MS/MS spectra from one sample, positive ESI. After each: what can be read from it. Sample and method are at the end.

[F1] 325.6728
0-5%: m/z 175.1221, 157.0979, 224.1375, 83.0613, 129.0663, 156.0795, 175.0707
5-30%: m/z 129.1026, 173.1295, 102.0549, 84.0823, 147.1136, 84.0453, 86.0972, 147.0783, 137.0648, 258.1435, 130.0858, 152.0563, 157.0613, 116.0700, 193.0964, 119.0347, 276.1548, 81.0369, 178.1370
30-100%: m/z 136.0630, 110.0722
By mass alone: 102.0549 C4H8NO2+, 86.0972 C5H12N+, 84.0823 C5H10N+, 84.0453 C4H6NO+. Commonly read as 84.0823 (lysine or pipecolate immonium), though other structures fit. RT 1.0 min.

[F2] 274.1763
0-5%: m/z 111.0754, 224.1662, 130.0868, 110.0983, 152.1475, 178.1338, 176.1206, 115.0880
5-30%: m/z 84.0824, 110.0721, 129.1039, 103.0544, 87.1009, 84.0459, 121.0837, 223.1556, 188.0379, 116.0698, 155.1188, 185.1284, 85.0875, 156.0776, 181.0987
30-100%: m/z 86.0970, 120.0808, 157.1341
By mass alone: 86.0970 C5H12N+, 84.0459 C4H6NO+. Commonly read as 86.0970 (leucine or isoleucine immonium), though other structures fit. Candidate ion formulas, none certain: C12H24N3O4+ (62% of fragment height). RT 1.5 min.

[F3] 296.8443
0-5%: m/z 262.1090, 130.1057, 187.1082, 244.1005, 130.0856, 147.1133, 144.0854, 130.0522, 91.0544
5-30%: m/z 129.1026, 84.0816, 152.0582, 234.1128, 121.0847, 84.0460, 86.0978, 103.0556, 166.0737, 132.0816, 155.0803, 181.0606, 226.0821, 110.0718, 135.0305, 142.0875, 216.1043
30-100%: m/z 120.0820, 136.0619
By mass alone: 86.0978 C5H12N+, 84.0816 C5H10N+, 84.0460 C4H6NO+. Commonly read as 84.0816 (lysine or pipecolate immonium), though other structures fit. RT 1.5 min.

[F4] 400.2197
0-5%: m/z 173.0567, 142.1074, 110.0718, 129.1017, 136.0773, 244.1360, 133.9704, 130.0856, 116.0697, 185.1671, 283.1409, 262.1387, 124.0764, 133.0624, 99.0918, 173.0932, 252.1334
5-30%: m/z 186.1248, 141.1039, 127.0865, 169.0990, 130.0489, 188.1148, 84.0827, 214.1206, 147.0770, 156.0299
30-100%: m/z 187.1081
By mass alone: 147.0770 C5H11N2O3+, 141.1039 C7H13N2O+. RT 1.5 min.

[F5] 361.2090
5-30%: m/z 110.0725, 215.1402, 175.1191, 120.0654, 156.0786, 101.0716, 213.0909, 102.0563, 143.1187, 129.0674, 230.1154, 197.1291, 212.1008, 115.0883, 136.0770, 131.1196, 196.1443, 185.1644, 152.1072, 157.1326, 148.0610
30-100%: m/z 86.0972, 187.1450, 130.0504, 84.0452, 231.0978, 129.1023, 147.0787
Best ion formula, uncertain: C15H29N4O6+. Estimated probability 0.54. RT 1.5 min.
Structure candidates for C15H28N4O6 [M+H]+, most likely first: Leu-Thr-Gln, CC(C)CC(N)C(=O)NC(C(=O)NC(CCC(N)=O)C(=O)O)C(C)O: 0.21; Ile-Thr-Gln, CCC(C)C(N)C(=O)NC(C(=O)NC(CCC(N)=O)C(=O)O)C(C)O: 0.05; Leu-Gln-Thr, CC(C)CC(N)C(=O)NC(CCC(N)=O)C(=O)NC(C(=O)O)C(C)O: 0.04; Thr-Ile-Gln, CCC(C)C(NC(=O)C(N)C(C)O)C(=O)NC(CCC(N)=O)C(=O)O: 0.03; Thr-Leu-Gln, CC(C)CC(NC(=O)C(N)C(C)O)C(=O)NC(CCC(N)=O)C(=O)O: 0.03; none of these: 0.64
Peak assignments: 84.0452 C4H6NO+; 86.0972 C5H12N+; 101.0716 C4H9N2O+; 102.0563 C4H8NO2+; 110.0725 C5H8N3+; 115.0883 C5H11N2O+; 129.0674 C5H9N2O2+; 130.0504 C5H8NO3+; 131.1196 C6H15N2O+; 136.0770 C8H10NO+; 143.1187 C7H15N2O+; 148.0610 C5H10NO4+; 152.1072 C9H14NO+; 156.0786 C6H10N3O2+; 175.1191 C6H15N4O2+ (loss of C9H14O4); 187.1450 C9H19N2O2+ (loss of C6H10N2O4); 197.1291 C10H17N2O2+ (loss of C5H12N2O4); 213.0909 C12H11N3O+•; 215.1402 C10H19N2O3+ (loss of C5H10N2O3); 230.1154 C9H16N3O4+ (loss of C6H13NO2); 231.0978 C9H15N2O5+ (loss of C6H14N2O)

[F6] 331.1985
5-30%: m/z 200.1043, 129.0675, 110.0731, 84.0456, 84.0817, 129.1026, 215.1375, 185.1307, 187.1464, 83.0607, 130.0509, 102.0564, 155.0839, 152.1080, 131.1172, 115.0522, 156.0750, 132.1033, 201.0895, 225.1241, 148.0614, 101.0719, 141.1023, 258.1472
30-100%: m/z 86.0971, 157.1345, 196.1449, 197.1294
C14H27N4O5+; most likely C14H26N4O5 as [M+H]+. No structure assigned. Estimated probability 0.90. RT 1.6 min.
Structure candidates for C14H26N4O5 [M+H]+, most likely first: Gln-Leu-Ala, CC(C)CC(NC(=O)C(N)CCC(N)=O)C(=O)NC(C)C(=O)O: 0.14; Gln-Ile-Ala, CCC(C)C(NC(=O)C(N)CCC(N)=O)C(=O)NC(C)C(=O)O: 0.04; none of these: 0.82
Peak assignments: 83.0607 C4H7N2+; 84.0456 C4H6NO+; 84.0817 C5H10N+; 86.0971 C5H12N+; 101.0719 C4H9N2O+; 102.0564 C4H8NO2+; 129.0675 C5H9N2O2+; 130.0509 C5H8NO3+; 132.1033 C6H14NO2+ (loss of C8H13N3O3); 141.1023 C7H13N2O+ (loss of C7H14N2O4); 148.0614 C5H10NO4+ (loss of C9H17N3O); 152.1080 C9H14NO+ (loss of C5H13N3O4); 157.1345 C8H17N2O+ (loss of C6H10N2O4); 185.1307 C9H17N2O2+ (loss of C5H10N2O3); 187.1464 C9H19N2O2+ (loss of C5H8N2O3); 196.1449 C10H18N3O+ (loss of C4H9NO4); 197.1294 C10H17N2O2+ (loss of C4H10N2O3); 200.1043 C8H14N3O3+ (loss of C6H13NO2); 201.0895 C8H13N2O4+ (loss of C6H14N2O); 225.1241 C11H17N2O3+ (loss of C3H10N2O2); 258.1472 C11H20N3O4+ (loss of C3H7NO)

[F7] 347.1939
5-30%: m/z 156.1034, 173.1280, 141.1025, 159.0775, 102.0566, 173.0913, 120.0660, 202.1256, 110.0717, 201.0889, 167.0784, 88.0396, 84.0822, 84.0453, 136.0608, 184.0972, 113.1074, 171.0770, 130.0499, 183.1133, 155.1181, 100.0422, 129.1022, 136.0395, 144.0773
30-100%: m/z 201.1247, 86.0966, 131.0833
C14H27N4O6+; most likely C14H26N4O6 as [M+H]+. No structure assigned. Likely class: Polypeptides. Estimated probability 0.87. RT 1.7 min.
Peak assignments: 84.0453 C4H6NO+; 84.0822 C5H10N+; 86.0966 C5H12N+; 88.0396 C3H6NO2+; 102.0566 C4H8NO2+; 110.0717 C5H8N3+; 113.1074 C6H13N2+; 130.0499 C5H8NO3+; 131.0833 C5H11N2O2+; 136.0395 C7H6NO2+; 136.0608 C4H10NO4+; 141.1025 C7H13N2O+; 144.0773 C5H10N3O2+; 155.1181 C8H15N2O+ (loss of C6H12N2O5); 156.1034 C8H14NO2+ (loss of C6H13N3O4); 159.0775 C6H11N2O3+ (loss of C8H16N2O3); 171.0770 C7H11N2O3+ (loss of C7H16N2O3); 183.1133 C9H15N2O2+ (loss of C5H12N2O4); 184.0972 C9H14NO3+ (loss of C5H13N3O3); 201.0889 C8H13N2O4+ (loss of C6H14N2O2); 201.1247 C9H17N2O3+ (loss of C5H10N2O3)

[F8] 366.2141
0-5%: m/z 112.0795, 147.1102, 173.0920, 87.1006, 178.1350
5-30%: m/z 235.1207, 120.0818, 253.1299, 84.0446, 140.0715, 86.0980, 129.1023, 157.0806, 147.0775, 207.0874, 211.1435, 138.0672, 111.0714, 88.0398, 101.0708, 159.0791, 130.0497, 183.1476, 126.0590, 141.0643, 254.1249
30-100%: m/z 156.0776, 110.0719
By mass alone: 101.0708 C4H9N2O+, 88.0398 C3H6NO2+, 86.0980 C5H12N+, 84.0446 C4H6NO+. Candidate ion formulas, none certain: C17H28N5O4+ (83% of fragment height). RT 1.7 min.

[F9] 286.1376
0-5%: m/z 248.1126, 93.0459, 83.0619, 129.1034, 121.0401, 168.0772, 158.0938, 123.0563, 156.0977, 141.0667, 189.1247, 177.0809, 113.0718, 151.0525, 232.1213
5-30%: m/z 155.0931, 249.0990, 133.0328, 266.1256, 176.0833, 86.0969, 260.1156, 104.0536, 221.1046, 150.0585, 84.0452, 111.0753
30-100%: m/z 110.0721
By mass alone: 155.0931 C6H11N4O+, 86.0969 C5H12N+, 84.0452 C4H6NO+. RT 1.9 min.

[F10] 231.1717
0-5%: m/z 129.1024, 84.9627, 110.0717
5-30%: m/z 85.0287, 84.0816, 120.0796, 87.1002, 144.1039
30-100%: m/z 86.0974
[M+H]+ of C11H22N2O3; a weak lead is ValylIsoleucine, CCC(C)C(NC(=O)C(N)C(C)C)C(=O)O or something close to it. Likely class: Carboxylic acids and derivatives. Estimated probability 0.61. RT 2.0 min.
Peak assignments: 84.0816 C5H10N+ (loss of C6H13NO3); 85.0287 C4H5O2+ (loss of C7H18N2O); 86.0974 C5H12N+ (loss of C6H11NO3); 144.1039 C7H14NO2+ (loss of C4H9NO)

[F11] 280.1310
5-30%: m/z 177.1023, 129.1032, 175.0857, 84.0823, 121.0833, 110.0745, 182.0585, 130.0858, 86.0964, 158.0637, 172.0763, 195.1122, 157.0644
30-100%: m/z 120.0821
[M+H]+ of C13H17N3O4; probably asparaginyl-phenylalanine, NC(=O)CC(N)C(=O)NC(Cc1ccccc1)C(=O)O or a near isomer. Likely class: Carboxylic acids and derivatives. Estimated probability 0.77. RT 2.4 min.
Structure candidates for C13H17N3O4 [M+H]+, most likely first: asparaginyl-phenylalanine, NC(=O)CC(N)C(=O)NC(Cc1ccccc1)C(=O)O: 0.34; none of these: 0.66
Peak assignments: 84.0823 C5H10N+ (loss of C8H8N2O4); 86.0964 C5H12N+ (loss of C8H6N2O4); 172.0763 C11H10NO+ (loss of C2H8N2O3); 177.1023 C10H13N2O+ (loss of C3H5NO3)

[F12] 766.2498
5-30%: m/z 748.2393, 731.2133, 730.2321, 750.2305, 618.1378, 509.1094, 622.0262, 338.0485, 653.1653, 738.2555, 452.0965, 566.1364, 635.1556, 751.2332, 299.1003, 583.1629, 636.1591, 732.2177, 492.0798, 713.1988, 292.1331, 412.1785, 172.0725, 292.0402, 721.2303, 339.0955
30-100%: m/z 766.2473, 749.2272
Mass differences fit NH3 to 749.2272, CO to 738.2555, H2O + NH3 to 731.2133, 2 H2O to 730.2321. RT 2.8 min.

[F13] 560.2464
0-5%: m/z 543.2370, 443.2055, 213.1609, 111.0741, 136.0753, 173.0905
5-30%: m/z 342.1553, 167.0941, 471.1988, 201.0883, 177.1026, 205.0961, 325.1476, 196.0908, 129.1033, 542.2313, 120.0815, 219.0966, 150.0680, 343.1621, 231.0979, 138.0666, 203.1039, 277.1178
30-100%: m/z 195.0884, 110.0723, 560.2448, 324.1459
By mass alone: 138.0666 C6H8N3O+. RT 3.1 min.

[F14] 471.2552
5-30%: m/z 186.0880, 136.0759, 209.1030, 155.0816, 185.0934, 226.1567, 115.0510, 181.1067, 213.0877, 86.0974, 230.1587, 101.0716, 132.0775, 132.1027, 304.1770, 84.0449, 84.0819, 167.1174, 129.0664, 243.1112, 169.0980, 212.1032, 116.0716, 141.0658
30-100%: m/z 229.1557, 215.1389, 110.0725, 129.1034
By mass alone: 129.0664 C5H9N2O2+, 116.0716 C5H10NO2+, 115.0510 C4H7N2O2+, 101.0716 C4H9N2O+, 86.0974 C5H12N+, 84.0819 C5H10N+, 84.0449 C4H6NO+. Commonly read as 86.0974 (leucine or isoleucine immonium), though other structures fit. RT 3.1 min.

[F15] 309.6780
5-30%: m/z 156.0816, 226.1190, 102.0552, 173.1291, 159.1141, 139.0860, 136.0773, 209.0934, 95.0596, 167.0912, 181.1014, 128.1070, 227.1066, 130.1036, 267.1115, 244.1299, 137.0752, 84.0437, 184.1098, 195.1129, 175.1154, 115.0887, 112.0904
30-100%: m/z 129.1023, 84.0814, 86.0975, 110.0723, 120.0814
By mass alone: 102.0552 C4H8NO2+, 86.0975 C5H12N+, 84.0814 C5H10N+. Commonly read as 86.0975 (leucine or isoleucine immonium), 84.0814 (lysine or pipecolate immonium), though other structures fit. RT 3.1 min.

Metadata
Organism: Kyphosus
Instrument: maXis
Method: polar C18, ESI positive, DDA, maXis HD
Material: gut digesta
Gut section: pyloric caeca
Extract: 50% MeOH/H2O
Dataset: Fishgut Samples from Kona June 2019
